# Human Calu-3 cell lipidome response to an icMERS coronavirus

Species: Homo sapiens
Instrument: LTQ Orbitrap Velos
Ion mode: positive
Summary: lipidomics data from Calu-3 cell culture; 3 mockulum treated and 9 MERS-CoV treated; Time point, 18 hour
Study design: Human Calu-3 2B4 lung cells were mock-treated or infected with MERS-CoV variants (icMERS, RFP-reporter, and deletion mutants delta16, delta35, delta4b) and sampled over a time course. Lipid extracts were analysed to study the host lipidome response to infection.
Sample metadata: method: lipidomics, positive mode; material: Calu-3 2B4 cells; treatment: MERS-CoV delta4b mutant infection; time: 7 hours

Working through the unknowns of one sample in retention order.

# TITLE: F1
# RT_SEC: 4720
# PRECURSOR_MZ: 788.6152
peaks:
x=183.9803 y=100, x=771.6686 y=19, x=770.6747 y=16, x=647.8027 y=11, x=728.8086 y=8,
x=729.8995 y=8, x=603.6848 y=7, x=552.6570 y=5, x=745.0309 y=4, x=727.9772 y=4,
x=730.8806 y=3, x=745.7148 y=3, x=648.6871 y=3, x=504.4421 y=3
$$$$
Probably PC 36:1, C44H86NO8P, as [M+H]+. Estimated probability 0.74.

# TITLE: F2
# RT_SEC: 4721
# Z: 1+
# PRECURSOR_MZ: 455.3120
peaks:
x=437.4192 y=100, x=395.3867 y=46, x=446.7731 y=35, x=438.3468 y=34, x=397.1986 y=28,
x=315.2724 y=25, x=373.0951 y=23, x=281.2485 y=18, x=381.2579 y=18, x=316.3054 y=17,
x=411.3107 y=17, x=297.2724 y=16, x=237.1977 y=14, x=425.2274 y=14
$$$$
Best ion formula, uncertain: C27H44NaO4+. Another ion of the same compound would help confirm this.

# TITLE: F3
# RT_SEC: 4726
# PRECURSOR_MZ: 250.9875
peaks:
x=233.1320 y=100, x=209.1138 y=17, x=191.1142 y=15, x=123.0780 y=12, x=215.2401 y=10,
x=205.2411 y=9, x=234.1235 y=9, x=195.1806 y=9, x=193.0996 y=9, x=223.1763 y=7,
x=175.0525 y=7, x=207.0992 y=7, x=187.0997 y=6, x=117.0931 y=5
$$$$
Reads as inorganic or metal-containing ion. A better scan would help confirm this. Estimated probability 0.78.

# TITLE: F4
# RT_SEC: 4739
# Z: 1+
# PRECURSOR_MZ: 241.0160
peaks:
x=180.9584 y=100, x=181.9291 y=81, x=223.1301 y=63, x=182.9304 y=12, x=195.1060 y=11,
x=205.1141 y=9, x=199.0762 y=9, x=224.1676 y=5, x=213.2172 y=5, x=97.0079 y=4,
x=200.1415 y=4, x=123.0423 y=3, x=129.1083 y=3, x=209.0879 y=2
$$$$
Reads as inorganic or metal-containing ion. A better scan would help confirm this. Estimated probability 0.78.

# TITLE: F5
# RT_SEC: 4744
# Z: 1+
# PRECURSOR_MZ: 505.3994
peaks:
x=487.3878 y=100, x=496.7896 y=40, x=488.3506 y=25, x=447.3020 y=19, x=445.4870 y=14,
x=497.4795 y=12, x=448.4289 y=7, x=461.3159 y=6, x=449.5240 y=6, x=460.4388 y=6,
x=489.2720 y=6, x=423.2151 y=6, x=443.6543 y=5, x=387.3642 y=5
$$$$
Best ion formula, uncertain: C30H53N2O4+.

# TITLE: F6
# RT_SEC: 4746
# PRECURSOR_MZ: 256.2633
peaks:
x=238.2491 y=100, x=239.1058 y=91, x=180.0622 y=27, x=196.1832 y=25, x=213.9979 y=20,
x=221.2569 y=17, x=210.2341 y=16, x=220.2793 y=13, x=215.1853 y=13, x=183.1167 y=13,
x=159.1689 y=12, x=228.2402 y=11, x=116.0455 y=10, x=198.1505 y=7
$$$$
Best ion formula, uncertain: C16H34NO+.

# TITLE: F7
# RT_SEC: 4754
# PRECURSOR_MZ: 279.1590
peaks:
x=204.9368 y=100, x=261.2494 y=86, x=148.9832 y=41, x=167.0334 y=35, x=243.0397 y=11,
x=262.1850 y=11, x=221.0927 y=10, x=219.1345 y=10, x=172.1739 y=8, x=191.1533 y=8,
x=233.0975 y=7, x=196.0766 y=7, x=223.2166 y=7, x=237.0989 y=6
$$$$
The ion is C16H23O4+. A better scan would help confirm this. Some main peaks are unassigned, so the spectrum may be mixed.

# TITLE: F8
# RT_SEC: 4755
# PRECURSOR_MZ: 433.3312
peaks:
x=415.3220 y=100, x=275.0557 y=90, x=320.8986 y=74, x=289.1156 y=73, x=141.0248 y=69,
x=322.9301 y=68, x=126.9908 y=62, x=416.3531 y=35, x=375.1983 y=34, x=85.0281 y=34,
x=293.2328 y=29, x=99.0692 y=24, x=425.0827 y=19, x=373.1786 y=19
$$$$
Best ion formula, uncertain: C27H45O4+. Some main peaks are unassigned, so the spectrum may be mixed.

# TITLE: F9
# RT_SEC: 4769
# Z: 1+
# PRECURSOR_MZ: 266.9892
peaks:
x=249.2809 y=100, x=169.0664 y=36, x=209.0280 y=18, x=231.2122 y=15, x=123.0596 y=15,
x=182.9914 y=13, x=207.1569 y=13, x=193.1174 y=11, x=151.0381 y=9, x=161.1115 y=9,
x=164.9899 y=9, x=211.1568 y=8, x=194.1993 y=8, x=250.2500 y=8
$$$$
Reads as inorganic or metal-containing ion. A better scan would help confirm this. Estimated probability 0.78.

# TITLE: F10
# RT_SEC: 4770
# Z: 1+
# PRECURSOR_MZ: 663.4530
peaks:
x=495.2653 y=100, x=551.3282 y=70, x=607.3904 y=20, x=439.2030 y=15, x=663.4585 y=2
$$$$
Tentatively Tris(2,4-di-tert-butylphenyl)phosphate, CC(C)(C)c1ccc(OP(=O)(Oc2ccc(C(C)(C)C)cc2C(C)(C)C)Oc2ccc(C(C)(C)C)cc2C(C)(C)C)c(C(C)(C)C)c1 (C42H63O4P, [M+H]+). Likely class: Organic phosphoric acids and derivatives. Estimated probability 0.54.
Peak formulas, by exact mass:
  m/z 663.4585 C42H64O4P+ precursor
  m/z 607.3904 C38H56O4P+
  m/z 551.3282 C34H48O4P+
  m/z 495.2653 C30H40O4P+
  m/z 439.2030 C26H32O4P+
Ranked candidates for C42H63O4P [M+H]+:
  Tris(2,4-di-tert-butylphenyl)phosphate, CC(C)(C)c1ccc(OP(=O)(Oc2ccc(C(C)(C)C)cc2C(C)(C)C)Oc2ccc(C(C)(C)C)cc2C(C)(C)C)c(C(C)(C)C)c1, p=54%
  tris(3,5-ditert-butylphenyl) phosphate, CC(C)(C)c1cc(OP(=O)(Oc2cc(C(C)(C)C)cc(C(C)(C)C)c2)Oc2cc(C(C)(C)C)cc(C(C)(C)C)c2)cc(C(C)(C)C)c1, p=4%
  something else, p=42%

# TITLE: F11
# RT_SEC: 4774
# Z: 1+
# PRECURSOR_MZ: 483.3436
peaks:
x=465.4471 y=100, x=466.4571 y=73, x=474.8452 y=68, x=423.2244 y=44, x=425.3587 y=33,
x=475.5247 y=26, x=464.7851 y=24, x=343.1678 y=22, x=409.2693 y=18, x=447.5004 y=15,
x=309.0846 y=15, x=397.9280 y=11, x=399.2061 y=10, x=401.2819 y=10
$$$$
The ion is C29H48NaO4+. A better scan would help confirm this.

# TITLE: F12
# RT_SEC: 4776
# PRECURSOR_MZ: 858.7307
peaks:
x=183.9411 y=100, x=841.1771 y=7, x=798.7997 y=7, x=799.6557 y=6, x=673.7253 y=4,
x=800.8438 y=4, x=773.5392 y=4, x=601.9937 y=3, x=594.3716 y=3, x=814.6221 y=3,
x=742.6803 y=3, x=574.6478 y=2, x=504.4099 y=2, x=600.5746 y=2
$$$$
Best ion formula, uncertain: C50H101NO7P+. Another ion of the same compound would help confirm this. Some main peaks are unassigned, so the spectrum may be mixed.

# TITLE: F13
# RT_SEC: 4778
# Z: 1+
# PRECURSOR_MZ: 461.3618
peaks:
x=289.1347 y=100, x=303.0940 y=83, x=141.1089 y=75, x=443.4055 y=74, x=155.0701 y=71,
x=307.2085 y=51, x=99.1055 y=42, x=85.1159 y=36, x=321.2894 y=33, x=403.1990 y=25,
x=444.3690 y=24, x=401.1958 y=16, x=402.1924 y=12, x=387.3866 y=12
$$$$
Best ion formula, uncertain: C29H49O4+. A better scan would help confirm this. Some main peaks are unassigned, so the spectrum may be mixed.

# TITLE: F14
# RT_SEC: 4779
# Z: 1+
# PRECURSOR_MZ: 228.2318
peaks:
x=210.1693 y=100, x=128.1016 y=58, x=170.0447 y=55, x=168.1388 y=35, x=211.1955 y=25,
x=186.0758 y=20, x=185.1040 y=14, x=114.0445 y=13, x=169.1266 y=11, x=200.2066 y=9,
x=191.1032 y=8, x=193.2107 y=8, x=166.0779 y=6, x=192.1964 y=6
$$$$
Best ion formula, uncertain: C14H30NO+. Some main peaks are unassigned, so the spectrum may be mixed.

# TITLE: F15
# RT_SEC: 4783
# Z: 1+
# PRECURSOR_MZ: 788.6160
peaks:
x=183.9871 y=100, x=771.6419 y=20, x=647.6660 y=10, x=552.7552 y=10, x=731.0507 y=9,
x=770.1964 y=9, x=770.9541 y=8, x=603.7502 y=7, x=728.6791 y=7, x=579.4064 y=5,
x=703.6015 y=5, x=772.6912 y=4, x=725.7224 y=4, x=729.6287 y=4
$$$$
Best ion formula, uncertain: C44H87NO8P+.

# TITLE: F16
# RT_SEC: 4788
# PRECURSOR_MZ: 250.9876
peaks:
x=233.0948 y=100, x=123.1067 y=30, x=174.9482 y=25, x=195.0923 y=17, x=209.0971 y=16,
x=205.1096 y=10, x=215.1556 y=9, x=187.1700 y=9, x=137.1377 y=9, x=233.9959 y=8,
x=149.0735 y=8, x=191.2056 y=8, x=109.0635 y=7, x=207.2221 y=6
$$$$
Reads as inorganic or metal-containing ion. A better scan would help confirm this. Estimated probability 0.78.

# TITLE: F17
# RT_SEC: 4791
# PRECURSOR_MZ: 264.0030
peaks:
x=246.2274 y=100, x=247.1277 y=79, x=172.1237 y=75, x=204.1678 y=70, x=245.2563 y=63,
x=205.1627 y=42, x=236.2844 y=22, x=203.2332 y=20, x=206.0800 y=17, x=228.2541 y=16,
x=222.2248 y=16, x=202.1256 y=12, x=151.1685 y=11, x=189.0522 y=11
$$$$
Best ion formula, uncertain: C4H12NO8P2+. Some main peaks are unassigned, so the spectrum may be mixed.

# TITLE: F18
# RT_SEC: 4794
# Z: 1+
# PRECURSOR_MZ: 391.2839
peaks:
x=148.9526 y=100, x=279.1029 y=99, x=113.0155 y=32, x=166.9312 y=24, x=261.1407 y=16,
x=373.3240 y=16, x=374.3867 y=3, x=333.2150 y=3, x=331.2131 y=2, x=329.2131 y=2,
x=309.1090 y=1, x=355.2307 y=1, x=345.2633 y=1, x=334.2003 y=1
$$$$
Best ion formula, uncertain: C24H39O4+. A better scan would help confirm this. Some main peaks are unassigned, so the spectrum may be mixed.

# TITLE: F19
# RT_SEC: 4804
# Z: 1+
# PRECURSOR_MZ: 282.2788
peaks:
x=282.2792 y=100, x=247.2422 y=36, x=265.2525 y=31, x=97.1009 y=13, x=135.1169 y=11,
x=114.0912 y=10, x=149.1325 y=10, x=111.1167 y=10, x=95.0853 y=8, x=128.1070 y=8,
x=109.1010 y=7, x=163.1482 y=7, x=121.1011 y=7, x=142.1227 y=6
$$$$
A weak lead: FA 18:1 amide, C18H35NO, [M+H]+. Estimated probability 0.61.
Peak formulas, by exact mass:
  m/z 282.2792 C18H36NO+ precursor
  m/z 265.2525 C18H33O+
  m/z 247.2422 C18H31+
  m/z 149.1325 C11H17+
  m/z 142.1227 C8H16NO+
  m/z 135.1169 C10H15+
  m/z 128.1070 C7H14NO+
  m/z 121.1011 C9H13+
  m/z 114.0912 C6H12NO+
  m/z 111.1167 C8H15+
  m/z 109.1010 C8H13+
  m/z 97.1009 C7H13+
  m/z 95.0853 C7H11+

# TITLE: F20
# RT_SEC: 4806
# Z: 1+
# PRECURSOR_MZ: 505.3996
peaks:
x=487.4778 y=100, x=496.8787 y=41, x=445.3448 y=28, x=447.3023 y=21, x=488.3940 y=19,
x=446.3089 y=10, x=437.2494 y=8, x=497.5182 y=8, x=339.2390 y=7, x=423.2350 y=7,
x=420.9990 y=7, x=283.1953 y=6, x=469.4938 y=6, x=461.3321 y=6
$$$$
Best ion formula, uncertain: C30H53N2O4+. A better scan would help confirm this.

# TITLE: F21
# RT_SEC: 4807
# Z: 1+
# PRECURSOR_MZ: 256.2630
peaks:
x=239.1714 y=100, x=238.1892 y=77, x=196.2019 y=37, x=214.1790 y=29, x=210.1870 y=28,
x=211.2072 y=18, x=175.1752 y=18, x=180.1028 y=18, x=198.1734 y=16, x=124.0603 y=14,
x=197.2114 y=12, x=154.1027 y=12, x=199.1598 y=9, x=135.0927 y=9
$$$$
Best ion formula, uncertain: C16H34NO+.

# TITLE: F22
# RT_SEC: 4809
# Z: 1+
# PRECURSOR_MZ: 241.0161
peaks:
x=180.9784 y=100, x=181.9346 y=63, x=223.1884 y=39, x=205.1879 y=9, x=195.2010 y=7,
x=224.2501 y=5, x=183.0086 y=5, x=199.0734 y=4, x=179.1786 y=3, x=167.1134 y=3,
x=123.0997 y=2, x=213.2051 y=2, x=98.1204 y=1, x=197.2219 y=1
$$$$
Reads as inorganic or metal-containing ion. Estimated probability 0.80.

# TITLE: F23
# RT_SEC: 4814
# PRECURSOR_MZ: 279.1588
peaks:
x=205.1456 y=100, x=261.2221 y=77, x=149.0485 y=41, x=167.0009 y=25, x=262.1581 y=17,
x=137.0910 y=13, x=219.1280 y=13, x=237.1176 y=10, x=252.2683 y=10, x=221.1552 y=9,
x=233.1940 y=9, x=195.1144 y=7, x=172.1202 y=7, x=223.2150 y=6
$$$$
The ion is C16H23O4+. A better scan would help confirm this. Some main peaks are unassigned, so the spectrum may be mixed.

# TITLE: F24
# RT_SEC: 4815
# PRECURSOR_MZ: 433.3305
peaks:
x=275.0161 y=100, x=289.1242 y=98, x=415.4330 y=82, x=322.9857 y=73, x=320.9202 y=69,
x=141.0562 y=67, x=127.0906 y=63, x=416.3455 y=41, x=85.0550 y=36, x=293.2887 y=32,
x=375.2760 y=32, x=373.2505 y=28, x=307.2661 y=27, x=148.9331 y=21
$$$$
Best ion formula, uncertain: C27H45O4+. Some main peaks are unassigned, so the spectrum may be mixed.

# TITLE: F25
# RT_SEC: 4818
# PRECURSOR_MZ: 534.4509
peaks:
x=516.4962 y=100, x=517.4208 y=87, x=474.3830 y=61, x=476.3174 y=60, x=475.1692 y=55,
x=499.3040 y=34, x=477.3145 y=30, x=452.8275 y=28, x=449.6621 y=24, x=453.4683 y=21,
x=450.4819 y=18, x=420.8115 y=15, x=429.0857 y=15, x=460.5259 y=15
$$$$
Best ion formula, uncertain: C33H60NO4+.

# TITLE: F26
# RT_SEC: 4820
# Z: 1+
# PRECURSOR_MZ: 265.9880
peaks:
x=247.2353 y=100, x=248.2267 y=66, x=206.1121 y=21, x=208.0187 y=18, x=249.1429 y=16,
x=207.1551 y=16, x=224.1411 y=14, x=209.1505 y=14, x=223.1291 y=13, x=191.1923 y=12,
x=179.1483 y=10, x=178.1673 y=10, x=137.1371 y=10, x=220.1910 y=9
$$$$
Reads as inorganic or metal-containing ion. A better scan would help confirm this. Estimated probability 0.78.

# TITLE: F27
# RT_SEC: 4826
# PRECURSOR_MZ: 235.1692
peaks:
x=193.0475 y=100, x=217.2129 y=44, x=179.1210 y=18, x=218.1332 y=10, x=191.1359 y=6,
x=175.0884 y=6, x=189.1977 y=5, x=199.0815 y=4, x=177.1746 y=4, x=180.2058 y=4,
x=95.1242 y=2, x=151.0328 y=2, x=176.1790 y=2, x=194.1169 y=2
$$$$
Best ion formula, uncertain: C15H23O2+. A better scan would help confirm this. Some main peaks are unassigned, so the spectrum may be mixed.

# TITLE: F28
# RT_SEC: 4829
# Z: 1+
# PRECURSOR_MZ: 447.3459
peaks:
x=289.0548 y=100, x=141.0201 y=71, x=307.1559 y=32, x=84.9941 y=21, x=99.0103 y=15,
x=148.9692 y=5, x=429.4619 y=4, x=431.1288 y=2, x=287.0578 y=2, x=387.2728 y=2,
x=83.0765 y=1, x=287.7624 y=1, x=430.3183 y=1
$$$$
Best ion formula, uncertain: C28H47O4+. A better scan would help confirm this. Some main peaks are unassigned, so the spectrum may be mixed.

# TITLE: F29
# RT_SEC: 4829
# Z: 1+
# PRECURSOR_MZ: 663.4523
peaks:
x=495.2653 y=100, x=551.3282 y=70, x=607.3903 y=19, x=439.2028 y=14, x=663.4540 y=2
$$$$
Tentatively Tris(2,4-di-tert-butylphenyl)phosphate, CC(C)(C)c1ccc(OP(=O)(Oc2ccc(C(C)(C)C)cc2C(C)(C)C)Oc2ccc(C(C)(C)C)cc2C(C)(C)C)c(C(C)(C)C)c1 (C42H63O4P, [M+H]+). Likely class: Organic phosphoric acids and derivatives. Estimated probability 0.54.
Peak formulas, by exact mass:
  m/z 663.4540 C42H64O4P+ precursor
  m/z 607.3903 C38H56O4P+
  m/z 551.3282 C34H48O4P+
  m/z 495.2653 C30H40O4P+
  m/z 439.2028 C26H32O4P+
Ranked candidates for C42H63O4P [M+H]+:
  Tris(2,4-di-tert-butylphenyl)phosphate, CC(C)(C)c1ccc(OP(=O)(Oc2ccc(C(C)(C)C)cc2C(C)(C)C)Oc2ccc(C(C)(C)C)cc2C(C)(C)C)c(C(C)(C)C)c1, p=54%
  tris(3,5-ditert-butylphenyl) phosphate, CC(C)(C)c1cc(OP(=O)(Oc2cc(C(C)(C)C)cc(C(C)(C)C)c2)Oc2cc(C(C)(C)C)cc(C(C)(C)C)c2)cc(C(C)(C)C)c1, p=4%
  something else, p=42%
